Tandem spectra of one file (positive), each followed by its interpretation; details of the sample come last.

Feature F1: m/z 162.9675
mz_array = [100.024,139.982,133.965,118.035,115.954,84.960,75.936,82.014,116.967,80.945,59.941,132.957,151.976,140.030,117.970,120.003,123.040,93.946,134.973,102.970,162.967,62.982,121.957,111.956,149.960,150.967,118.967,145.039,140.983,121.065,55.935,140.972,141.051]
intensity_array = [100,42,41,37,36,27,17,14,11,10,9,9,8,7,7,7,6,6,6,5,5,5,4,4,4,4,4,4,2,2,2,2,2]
Reads as inorganic or metal-containing ion. It comes off at 0.3 min.

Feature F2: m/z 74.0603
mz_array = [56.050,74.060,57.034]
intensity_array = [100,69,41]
Likely formula C3H7NO ([M+H]+, ion C3H8NO+). It comes off at 0.3 min.
Peaks: 56.050: C3H6N+ loss of H2O | 57.034: C3H5O+ loss of NH3 | 74.060: precursor
Structure candidates for C3H7NO [M+H]+, most likely first: Aminoacetone, CC(=O)CN (21%) | Propanamide, CCC(N)=O (4%) | 3-Aminopropanal, NCCC=O (3%) | none of these (72%)

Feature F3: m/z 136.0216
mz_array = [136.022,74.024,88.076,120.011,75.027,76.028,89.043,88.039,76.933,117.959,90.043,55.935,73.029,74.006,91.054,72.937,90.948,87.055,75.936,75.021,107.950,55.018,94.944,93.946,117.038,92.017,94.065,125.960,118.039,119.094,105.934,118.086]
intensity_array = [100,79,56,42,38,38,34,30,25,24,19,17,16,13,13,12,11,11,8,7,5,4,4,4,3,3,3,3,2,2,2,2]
Reads as inorganic or metal-containing ion. A better scan would help confirm this. It comes off at 0.3 min.

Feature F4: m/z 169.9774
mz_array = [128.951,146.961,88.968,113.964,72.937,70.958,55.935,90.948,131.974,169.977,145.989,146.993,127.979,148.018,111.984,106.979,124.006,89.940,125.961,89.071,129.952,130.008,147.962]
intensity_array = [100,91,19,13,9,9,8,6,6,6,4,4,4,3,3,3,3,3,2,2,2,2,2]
Reads as inorganic or metal-containing ion. It comes off at 0.3 min.

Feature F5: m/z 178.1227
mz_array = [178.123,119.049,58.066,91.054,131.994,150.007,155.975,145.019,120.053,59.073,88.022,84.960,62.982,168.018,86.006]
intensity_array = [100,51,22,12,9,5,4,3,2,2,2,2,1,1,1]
The ion is C11H16NO+. A better scan would help confirm this. It comes off at 0.3 min.
Peaks: 58.066: C3H8N+ | 91.054: C7H7+ loss of C4H9NO | 119.049: C8H7O+ loss of C3H9N | 178.123: precursor
Structure candidates for C11H16NO [M]+, most likely first: trimethyl(phenacyl)azanium, C[N+](C)(C)CC(=O)c1ccccc1 (20%) | (3-formylphenyl)methyl-trimethylazanium, C[N+](C)(C)Cc1cccc(C=O)c1 (16%) | (2-formylphenyl)methyl-trimethylazanium, C[N+](C)(C)Cc1ccccc1C=O (15%) | (4-formylphenyl)methyl-trimethylazanium, C[N+](C)(C)Cc1ccc(C=O)cc1 (3%) | none of these (46%)

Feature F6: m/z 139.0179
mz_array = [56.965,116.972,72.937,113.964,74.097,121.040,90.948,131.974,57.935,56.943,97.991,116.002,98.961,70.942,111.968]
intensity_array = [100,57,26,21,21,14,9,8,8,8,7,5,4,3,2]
Reads as inorganic or metal-containing ion. It comes off at 0.3 min.

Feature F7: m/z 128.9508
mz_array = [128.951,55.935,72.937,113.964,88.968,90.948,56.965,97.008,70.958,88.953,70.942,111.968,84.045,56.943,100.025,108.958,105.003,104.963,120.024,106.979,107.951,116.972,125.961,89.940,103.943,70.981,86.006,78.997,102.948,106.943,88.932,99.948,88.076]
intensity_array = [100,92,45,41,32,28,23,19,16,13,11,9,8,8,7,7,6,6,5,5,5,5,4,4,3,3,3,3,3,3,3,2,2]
Reads as inorganic or metal-containing ion. It comes off at 0.3 min.

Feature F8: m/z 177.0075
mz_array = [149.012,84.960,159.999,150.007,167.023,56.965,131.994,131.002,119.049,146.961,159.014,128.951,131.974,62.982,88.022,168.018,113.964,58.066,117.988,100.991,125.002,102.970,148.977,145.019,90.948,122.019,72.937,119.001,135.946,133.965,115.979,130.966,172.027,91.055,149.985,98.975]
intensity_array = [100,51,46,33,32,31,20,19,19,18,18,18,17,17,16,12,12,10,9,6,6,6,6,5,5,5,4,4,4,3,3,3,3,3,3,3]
Reads as calcium adduct ion (CaC4H9O5+). A better scan would help confirm this. It comes off at 0.4 min.

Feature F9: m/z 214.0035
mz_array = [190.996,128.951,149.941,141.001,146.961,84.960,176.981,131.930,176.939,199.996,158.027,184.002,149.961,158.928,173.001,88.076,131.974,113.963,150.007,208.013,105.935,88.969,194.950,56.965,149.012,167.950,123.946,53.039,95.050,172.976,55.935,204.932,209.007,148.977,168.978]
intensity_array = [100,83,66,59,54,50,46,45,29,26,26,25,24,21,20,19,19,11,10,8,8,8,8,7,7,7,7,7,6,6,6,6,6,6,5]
Reads as inorganic or metal-containing ion. It comes off at 0.4 min.

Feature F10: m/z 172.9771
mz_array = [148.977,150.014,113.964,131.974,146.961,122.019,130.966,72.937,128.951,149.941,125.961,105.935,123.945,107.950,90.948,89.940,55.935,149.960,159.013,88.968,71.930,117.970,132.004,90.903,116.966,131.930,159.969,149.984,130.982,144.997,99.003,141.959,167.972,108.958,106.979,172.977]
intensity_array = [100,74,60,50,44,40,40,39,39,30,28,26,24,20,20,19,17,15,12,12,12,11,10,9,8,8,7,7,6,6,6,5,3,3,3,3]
Reads as inorganic or metal-containing ion. It comes off at 0.4 min.

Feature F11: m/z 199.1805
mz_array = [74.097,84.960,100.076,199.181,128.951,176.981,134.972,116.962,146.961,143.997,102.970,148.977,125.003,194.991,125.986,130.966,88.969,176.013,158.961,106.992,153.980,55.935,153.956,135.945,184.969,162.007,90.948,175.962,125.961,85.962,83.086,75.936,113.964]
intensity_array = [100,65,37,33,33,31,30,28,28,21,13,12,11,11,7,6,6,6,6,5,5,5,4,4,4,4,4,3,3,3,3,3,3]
Tentative composition C11H23N2O+. Much of the strong signal is not assigned to this ion. It comes off at 0.4 min.

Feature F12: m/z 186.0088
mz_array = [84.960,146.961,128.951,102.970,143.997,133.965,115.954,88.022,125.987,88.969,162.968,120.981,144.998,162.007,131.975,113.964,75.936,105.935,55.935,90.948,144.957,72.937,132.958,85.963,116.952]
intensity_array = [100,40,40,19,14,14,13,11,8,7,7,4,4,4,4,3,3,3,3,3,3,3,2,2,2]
Reads as inorganic or metal-containing ion. It comes off at 0.4 min.

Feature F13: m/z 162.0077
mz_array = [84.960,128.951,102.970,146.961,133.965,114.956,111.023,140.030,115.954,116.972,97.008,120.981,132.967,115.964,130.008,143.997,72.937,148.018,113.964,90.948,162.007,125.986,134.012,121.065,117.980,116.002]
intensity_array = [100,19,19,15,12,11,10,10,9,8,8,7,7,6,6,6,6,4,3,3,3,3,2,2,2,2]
Reads as inorganic or metal-containing ion. It comes off at 0.4 min.

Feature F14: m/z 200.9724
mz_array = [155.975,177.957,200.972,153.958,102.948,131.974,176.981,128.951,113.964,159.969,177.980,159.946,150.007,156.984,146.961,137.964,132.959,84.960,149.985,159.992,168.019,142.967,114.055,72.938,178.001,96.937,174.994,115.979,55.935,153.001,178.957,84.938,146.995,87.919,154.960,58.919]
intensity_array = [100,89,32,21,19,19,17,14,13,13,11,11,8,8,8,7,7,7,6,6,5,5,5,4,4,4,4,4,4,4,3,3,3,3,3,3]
Reads as inorganic or metal-containing ion. It comes off at 0.4 min.

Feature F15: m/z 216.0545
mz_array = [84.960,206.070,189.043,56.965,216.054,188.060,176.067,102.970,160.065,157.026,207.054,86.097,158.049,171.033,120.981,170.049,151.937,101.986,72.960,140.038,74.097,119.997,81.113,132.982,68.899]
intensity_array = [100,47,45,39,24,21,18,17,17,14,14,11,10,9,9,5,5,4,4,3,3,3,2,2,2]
Reads as calcium adduct ion (CaC7H14NO4+). It comes off at 0.5 min.

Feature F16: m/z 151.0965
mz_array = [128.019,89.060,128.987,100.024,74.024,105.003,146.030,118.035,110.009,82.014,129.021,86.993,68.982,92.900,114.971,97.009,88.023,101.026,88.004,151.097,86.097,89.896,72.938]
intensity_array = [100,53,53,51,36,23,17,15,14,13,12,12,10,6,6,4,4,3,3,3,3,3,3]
The ion is C6H15O4+. Much of the strong signal is not assigned to this ion. It comes off at 0.5 min.

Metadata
Source given for the study: food fermentation metagenome
Acquired on: Q Exactive
Preparation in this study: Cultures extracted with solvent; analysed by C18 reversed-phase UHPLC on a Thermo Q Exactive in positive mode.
Method: C18 RP-UHPLC positive, Q Exactive
Project: cheese cultures - Jan 2018
